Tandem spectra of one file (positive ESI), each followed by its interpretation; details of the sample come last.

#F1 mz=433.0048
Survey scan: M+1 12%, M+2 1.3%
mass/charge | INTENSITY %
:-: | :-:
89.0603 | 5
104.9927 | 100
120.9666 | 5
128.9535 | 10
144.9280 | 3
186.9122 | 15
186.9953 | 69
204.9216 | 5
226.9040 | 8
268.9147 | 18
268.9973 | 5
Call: Probably not a sample metabolite as such: salt cluster ion, C10H15O10Na6+. (p = 0.87). Observed at 72 s. Collision energy 30.

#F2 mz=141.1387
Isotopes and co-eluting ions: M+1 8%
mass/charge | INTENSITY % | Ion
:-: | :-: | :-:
56.0504 | 9 | C3H6N+ (loss of C5H11N)
57.0707 | 4 | C4H9+ (loss of C4H8N2)
58.0660 | 48 | C3H8N+ (loss of C5H9N)
60.0817 | 3 | C3H10N+ (loss of C5H7N)
70.0658 | 4 | C4H8N+ (loss of C4H9N)
72.0816 | 19 | C4H10N+ (loss of C4H7N)
84.0815 | 13 | C5H10N+ (loss of C3H7N)
86.0969 | 2 | C5H12N+ (loss of C3H5N)
97.0505 | 4 | 
98.0580 | 3 | 
98.9757 | 2 | 
98.9848 | 2 | 
102.1282 | 26 | C6H16N+ (loss of C2HN)
111.0659 | 2 | 
116.9719 | 2 | 
124.9377 | 9 | 
139.1228 | 7 | 
141.1386 | 100 | precursor
Call: Ion C8H17N2+, likely [M+H]+ of C8H16N2; structure open. (p = 0.71). Observed at 73 s. Collision energy 30.

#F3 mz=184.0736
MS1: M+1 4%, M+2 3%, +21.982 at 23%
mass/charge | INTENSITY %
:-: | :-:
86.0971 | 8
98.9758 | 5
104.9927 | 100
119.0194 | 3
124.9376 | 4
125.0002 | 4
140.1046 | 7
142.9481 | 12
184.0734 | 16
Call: Best ion formula, uncertain: C5H15NO4P+. This ion alone may not settle the call. Much of the strong signal is not assigned to this ion. Observed at 73 s. Collision energy 30.

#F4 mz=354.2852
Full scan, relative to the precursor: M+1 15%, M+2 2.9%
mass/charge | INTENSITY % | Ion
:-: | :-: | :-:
53.8938 | 3 | 
59.0501 | 16 | C3H7O+
70.0214 | 4 | 
87.0445 | 10 | C4H7O2+
92.0762 | 7 | 
101.0965 | 6 | C6H13O+
103.0758 | 100 | C5H11O2+
104.9930 | 10 | 
107.0701 | 5 | C4H11O3+
108.9262 | 5 | 
119.0698 | 5 | C5H11O3+
128.9534 | 8 | 
186.9109 | 10 | 
187.1840 | 5 | 
250.0943 | 5 | 
Call: Best ion formula, uncertain: C17H40NO6+. The call may need more than this one scan. (p = 0.73). Observed at 73 s. Collision energy 30.
Possible structures for C17H36O6 [M+NH4]+ (probability): CCOCC(C)OCC(C)OCC(C)OCC(C)OCC(C)O (0.12) | CCOC(C)COC(C)COC(C)COC(C)COC(C)CO (0.09) | something else (0.79)

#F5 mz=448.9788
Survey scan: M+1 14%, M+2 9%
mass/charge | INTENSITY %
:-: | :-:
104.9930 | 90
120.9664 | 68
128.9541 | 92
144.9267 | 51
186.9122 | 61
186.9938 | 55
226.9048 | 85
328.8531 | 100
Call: Reads as inorganic or metal-containing ion. (p = 0.80). Observed at 73 s. Collision energy 30.

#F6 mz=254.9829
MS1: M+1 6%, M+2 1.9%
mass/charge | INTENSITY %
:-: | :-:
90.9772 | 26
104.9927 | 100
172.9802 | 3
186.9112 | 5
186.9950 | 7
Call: Probably not a sample metabolite as such: salt cluster ion, C5H7O6Na4+. (p = 0.97). Observed at 74 s. Collision energy 30.

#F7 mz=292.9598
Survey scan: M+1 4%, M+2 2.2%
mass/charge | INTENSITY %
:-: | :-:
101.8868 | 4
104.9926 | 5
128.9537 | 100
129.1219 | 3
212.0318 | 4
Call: Reads as inorganic or metal-containing ion. (p = 0.65). Observed at 74 s. Collision energy 30.

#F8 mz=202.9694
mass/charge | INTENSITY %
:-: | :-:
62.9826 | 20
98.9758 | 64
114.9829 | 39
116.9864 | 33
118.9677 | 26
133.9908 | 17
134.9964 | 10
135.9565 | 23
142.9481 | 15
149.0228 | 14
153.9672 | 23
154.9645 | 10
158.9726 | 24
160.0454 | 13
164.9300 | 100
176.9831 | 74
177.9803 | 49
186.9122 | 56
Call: Reads as inorganic or metal-containing ion. (p = 0.80) The spectrum may be mixed. Observed at 75 s. Collision energy 30.

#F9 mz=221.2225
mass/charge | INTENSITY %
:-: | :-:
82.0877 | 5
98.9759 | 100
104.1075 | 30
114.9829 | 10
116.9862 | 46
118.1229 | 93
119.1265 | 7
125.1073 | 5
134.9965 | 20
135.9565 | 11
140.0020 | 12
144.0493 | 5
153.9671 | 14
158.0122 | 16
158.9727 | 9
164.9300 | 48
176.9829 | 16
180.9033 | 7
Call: Fragments with one fitting formula: 118.1229 C6H16NO+, 104.1075 C5H14NO+. Possible markers: 104.1075 (choline). The spectrum may be mixed. Observed at 75 s. Collision energy 30.

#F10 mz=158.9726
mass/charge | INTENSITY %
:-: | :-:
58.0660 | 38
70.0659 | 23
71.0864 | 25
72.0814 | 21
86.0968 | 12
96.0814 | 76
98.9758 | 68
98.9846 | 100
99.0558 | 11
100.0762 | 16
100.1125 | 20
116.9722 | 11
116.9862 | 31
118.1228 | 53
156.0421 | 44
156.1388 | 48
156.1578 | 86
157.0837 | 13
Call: Not annotated. The spectrum may be mixed. Observed at 75 s. Collision energy 30.

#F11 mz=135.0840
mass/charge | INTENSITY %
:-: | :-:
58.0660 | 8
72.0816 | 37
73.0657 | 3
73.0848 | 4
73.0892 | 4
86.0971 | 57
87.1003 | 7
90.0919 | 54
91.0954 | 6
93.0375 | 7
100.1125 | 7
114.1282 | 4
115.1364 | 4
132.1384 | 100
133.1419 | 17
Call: No confident match or formula. The spectrum may be mixed. Observed at 75 s. Collision energy 30.

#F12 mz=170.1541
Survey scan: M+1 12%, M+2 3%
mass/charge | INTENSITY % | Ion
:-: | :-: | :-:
70.0660 | 10 | C4H8N+
72.0452 | 18 | C3H6NO+ (loss of C7H14)
72.0815 | 9 | C4H10N+ (loss of C6H10O)
83.0863 | 22 | C6H11+ (loss of C4H9NO)
84.0814 | 9 | C5H10N+ (loss of C5H10O)
86.0970 | 16 | C5H12N+ (loss of C5H8O)
89.0716 | 23 | 
100.1123 | 9 | C6H14N+ (loss of C4H6O)
110.0970 | 12 | C7H12N+ (loss of C3H8O)
111.0920 | 76 | 
112.0953 | 6 | 
112.1121 | 11 | C7H14N+ (loss of C3H6O)
123.1170 | 54 | C9H15+ (loss of CH5NO)
128.9536 | 13 | 
141.1274 | 62 | C9H17O+ (loss of CH3N)
142.1310 | 7 | 
167.1542 | 6 | 
170.1537 | 100 | precursor
Call: Ion C10H20NO+, likely [M+H]+ of C10H19NO; structure open. (p = 0.87). Observed at 76 s. Collision energy 30.

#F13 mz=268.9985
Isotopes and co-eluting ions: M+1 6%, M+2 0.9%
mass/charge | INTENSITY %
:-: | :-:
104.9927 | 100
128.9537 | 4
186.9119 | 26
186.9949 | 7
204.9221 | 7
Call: Probably not a sample metabolite as such: salt cluster ion, C6H9O6Na4+. (p = 0.97). Observed at 76 s. Collision energy 30.

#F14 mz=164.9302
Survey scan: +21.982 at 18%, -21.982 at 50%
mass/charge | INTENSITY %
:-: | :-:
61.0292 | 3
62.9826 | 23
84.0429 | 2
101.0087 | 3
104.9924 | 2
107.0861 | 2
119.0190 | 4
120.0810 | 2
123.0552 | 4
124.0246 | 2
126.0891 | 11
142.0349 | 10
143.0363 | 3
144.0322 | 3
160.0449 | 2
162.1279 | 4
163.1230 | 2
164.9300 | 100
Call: Not annotated. Observed at 76 s. Collision energy 30.

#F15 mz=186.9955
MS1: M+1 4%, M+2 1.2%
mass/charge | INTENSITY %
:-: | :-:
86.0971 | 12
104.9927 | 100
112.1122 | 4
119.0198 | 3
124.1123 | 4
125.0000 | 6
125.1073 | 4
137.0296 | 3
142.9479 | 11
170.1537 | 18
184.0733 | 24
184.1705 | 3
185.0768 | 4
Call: Probably not a sample metabolite as such: salt cluster ion, C4H6O4Na3+. (p = 0.96). Observed at 76 s. Collision energy 30.

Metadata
Organism or sample type: Homo sapiens
Acquired on: Thermo Q Exactive Orbitrap
Sample metadata: genotype: IFITM3 overexpression; strain: K562; material: cultured cells; chromatography: Reversed phase; ACQUITY UPLC HSS T3 (150 x 2.1mm,1.8um); group: K562 Oe-IFITM3
Data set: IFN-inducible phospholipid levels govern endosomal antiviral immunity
